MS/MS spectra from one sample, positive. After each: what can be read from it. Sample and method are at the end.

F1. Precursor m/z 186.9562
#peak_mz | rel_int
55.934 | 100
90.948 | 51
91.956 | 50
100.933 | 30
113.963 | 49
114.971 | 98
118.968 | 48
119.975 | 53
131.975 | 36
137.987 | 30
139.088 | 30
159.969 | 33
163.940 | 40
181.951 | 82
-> Likely inorganic or metal-containing ion. Estimated probability 0.80. Elutes at 1041 s. Energy setting: 25.

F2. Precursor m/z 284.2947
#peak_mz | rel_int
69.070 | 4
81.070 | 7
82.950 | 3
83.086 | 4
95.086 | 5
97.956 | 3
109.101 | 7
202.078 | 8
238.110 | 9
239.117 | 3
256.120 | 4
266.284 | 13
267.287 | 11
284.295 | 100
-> Ion formula C18H38NO+; adduct and structure open. Elutes at 1047 s. Energy setting: 25.

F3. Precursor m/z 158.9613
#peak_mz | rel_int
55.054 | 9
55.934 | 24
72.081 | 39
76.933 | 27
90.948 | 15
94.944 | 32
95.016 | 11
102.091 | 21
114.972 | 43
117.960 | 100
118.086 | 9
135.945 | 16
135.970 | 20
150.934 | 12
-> Likely inorganic or metal-containing ion. Estimated probability 0.80. Elutes at 1041 s. Energy setting: 25.

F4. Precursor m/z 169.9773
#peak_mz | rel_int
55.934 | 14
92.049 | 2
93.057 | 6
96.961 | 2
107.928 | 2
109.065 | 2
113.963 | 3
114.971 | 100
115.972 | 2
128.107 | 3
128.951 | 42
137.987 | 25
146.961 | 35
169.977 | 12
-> Likely inorganic or metal-containing ion. Estimated probability 0.80. Elutes at 1042 s. Energy setting: 25.

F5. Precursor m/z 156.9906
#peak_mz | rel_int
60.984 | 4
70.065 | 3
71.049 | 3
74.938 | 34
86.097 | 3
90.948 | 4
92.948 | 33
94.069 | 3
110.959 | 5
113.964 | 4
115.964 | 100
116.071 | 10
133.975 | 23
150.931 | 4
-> Likely inorganic or metal-containing ion. Estimated probability 0.80. Elutes at 1041 s. Energy setting: 25.

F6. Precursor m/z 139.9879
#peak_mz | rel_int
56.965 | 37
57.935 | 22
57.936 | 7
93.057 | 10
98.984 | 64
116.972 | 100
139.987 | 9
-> Likely inorganic or metal-containing ion. Estimated probability 0.80. Elutes at 1040 s. Energy setting: 25.

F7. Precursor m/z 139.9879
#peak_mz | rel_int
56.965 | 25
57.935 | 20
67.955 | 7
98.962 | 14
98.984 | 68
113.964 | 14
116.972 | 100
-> Likely inorganic or metal-containing ion. Estimated probability 0.80. Elutes at 1050 s. Energy setting: 25.

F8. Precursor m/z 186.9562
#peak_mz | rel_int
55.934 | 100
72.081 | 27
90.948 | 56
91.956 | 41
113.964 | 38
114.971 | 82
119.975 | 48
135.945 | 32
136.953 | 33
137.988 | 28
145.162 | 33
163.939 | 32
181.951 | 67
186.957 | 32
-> Likely inorganic or metal-containing ion. Estimated probability 0.80. Elutes at 1050 s. Energy setting: 25.

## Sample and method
Organism: Homo sapiens
Instrument: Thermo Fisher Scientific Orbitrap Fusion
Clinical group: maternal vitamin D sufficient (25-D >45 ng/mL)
Extract: methanol
Material: infant stool
Sample metadata: chromatography: Reversed phase; Phenomenex Luna C18 (100 mm x 1 mm, 3-micron, 100 angstrom Pore); sample source: Infant Stool MS Ionization
Data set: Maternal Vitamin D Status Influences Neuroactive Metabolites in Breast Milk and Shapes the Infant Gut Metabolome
